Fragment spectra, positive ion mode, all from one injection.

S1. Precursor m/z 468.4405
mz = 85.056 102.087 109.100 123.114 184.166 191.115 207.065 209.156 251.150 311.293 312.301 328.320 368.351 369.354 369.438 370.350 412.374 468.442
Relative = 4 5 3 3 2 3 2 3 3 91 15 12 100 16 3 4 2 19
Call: [M+H]+ of C29H57NO3; a weak lead is CCCCCCCCCCCCCCCCCC(=O)OCCN1C(C)(C)CC(O)CC1(C)C or something close to it. Retention time: 544 s.
Assigned peaks: m/z 468.442 C29H58NO3+ precursor | m/z 368.351 C23H46NO2+ | m/z 328.320 C20H42NO2+ | m/z 311.293 C20H39O2+
Possible structures for C29H57NO3 [M+H]+ (probability): 0.60 CCCCCCCCCCCCCCCCCC(=O)OCCN1C(C)(C)CC(O)CC1(C)C | 0.40 other

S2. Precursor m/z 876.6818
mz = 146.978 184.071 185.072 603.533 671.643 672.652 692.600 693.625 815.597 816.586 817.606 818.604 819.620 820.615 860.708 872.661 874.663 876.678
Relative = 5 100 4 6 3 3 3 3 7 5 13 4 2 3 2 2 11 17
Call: Best ion formula, uncertain: C52H95NO7P+. A better scan would help confirm this. Retention time: 543 s.
Assigned peaks: m/z 876.678 C52H95NO7P+ precursor | m/z 817.606 C49H86O7P+ | m/z 603.533 C39H71O4+

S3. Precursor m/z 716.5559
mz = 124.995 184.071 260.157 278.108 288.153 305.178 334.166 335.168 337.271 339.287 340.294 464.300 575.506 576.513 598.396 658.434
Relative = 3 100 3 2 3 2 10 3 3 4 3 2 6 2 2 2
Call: The ion is C40H79NO7P+. Retention time: 540 s.

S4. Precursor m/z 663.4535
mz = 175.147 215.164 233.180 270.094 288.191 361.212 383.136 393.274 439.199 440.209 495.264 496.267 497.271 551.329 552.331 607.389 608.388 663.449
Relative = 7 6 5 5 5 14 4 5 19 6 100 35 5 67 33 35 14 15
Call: [M+H]+ of C42H63O4P; probably Tris(2,4-di-tert-butylphenyl)phosphate, CC(C)(C)c1ccc(OP(=O)(Oc2ccc(C(C)(C)C)cc2C(C)(C)C)Oc2ccc(C(C)(C)C)cc2C(C)(C)C)c(C(C)(C)C)c1 or a near isomer. Retention time: 534 s.
Assigned peaks: m/z 663.449 C42H64O4P+ precursor | m/z 607.389 C38H56O4P+ | m/z 551.329 C34H48O4P+ | m/z 495.264 C30H40O4P+ | m/z 439.199 C26H32O4P+ | m/z 175.147 C13H19+
Possible structures for C42H63O4P [M+H]+ (probability): 0.40 Tris(2,4-di-tert-butylphenyl)phosphate, CC(C)(C)c1ccc(OP(=O)(Oc2ccc(C(C)(C)C)cc2C(C)(C)C)Oc2ccc(C(C)(C)C)cc2C(C)(C)C)c(C(C)(C)C)c1 | 0.60 other

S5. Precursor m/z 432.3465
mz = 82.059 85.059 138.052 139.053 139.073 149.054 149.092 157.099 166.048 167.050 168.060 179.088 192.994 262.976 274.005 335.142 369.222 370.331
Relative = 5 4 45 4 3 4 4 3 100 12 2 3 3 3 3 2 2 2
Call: Best ion formula, uncertain: C27H46NO3+. A better scan would help confirm this. Much of the strong signal is not assigned to this ion. Retention time: 563 s.

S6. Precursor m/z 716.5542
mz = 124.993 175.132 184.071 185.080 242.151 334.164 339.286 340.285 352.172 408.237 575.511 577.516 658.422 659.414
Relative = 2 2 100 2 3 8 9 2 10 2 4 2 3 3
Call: Best ion formula, uncertain: C40H79NO7P+. Retention time: 563 s.

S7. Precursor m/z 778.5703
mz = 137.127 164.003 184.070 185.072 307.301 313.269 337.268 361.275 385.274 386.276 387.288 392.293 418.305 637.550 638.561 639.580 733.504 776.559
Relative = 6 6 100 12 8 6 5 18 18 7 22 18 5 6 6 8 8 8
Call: Best ion formula, uncertain: C45H81NO7P+. Retention time: 557 s.

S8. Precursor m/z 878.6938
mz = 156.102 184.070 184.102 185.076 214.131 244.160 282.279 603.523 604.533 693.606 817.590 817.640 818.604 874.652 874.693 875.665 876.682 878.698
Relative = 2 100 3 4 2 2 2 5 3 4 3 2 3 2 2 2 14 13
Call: Best ion formula, uncertain: C52H97NO7P+. A better scan would help confirm this. Retention time: 562 s.

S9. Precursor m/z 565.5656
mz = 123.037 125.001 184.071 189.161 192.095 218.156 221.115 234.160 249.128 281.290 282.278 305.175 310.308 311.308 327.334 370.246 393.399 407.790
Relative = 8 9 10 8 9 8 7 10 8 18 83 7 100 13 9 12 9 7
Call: Best ion formula, uncertain: C36H73N2O2+. Retention time: 557 s.
Assigned peaks: m/z 327.334 C20H43N2O+ | m/z 310.308 C20H40NO+ | m/z 282.278 C18H36NO+
Possible structures for C36H72N2O2 [M+H]+ (probability): 0.20 N-[2-(hexadecanoylamino)ethyl]octadecanamide, CCCCCCCCCCCCCCCCCC(=O)NCCNC(=O)CCCCCCCCCCCCCCC | 0.07 N-[4-(hexadecanoylamino)butyl]hexadecanamide, CCCCCCCCCCCCCCCC(=O)NCCCCNC(=O)CCCCCCCCCCCCCCC | 0.73 other

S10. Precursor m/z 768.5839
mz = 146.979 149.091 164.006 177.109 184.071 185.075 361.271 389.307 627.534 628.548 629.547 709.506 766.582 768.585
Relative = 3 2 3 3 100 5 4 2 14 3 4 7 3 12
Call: Best ion formula, uncertain: C44H83NO7P+. A better scan would help confirm this. Retention time: 538 s.

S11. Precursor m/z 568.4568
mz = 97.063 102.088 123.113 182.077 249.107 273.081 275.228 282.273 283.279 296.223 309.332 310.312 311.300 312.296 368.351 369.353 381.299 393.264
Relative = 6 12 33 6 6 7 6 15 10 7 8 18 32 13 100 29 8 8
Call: Best ion formula, uncertain: C33H62NO6+. A better scan would help confirm this. Retention time: 547 s.

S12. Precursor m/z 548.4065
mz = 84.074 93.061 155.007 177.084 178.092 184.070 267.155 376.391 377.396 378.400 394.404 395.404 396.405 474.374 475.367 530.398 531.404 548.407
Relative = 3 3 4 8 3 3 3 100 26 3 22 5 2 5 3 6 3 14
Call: Likely the lipid LPE O-24:2 (C29H58NO6P, [M+H]+). Retention time: 555 s.
Assigned peaks: m/z 548.407 C29H59NO6P+ precursor | m/z 530.398 C29H57NO5P+ | m/z 394.404 C26H52NO+ | m/z 376.391 C26H50N+

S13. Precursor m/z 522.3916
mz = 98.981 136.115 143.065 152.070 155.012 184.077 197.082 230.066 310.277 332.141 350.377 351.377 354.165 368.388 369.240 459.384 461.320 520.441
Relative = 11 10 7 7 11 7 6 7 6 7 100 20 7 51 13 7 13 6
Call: A weak lead: LPE O-22:1, C27H56NO6P, [M+H]+. Retention time: 552 s.
Assigned peaks: m/z 369.240 C17H38O6P+ | m/z 368.388 C24H50NO+ | m/z 350.377 C24H48N+ | m/z 152.070 C8H10NO2+

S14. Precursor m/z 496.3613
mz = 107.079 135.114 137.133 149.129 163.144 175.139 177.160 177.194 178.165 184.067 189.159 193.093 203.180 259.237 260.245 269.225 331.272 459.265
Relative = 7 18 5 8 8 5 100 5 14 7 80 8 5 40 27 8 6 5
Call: The ion is C28H50NO6+. A better scan would help confirm this. Much of the strong signal is not assigned to this ion. Retention time: 559 s.

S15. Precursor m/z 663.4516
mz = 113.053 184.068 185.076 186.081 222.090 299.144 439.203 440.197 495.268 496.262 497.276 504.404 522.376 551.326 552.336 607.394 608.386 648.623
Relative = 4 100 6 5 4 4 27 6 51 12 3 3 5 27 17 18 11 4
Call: The ion is C42H64O4P+. Retention time: 559 s.
Assigned peaks: m/z 607.394 C38H56O4P+ | m/z 551.326 C34H48O4P+ | m/z 495.268 C30H40O4P+ | m/z 439.203 C26H32O4P+

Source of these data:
Sample origin: Homo sapiens
MS platform: maXis
Extract: ethyl acetate and methanol
Method: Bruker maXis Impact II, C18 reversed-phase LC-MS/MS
Clinical group: cystic fibrosis
Material: sputum
Project: Longitudinal CF Sputum Samples
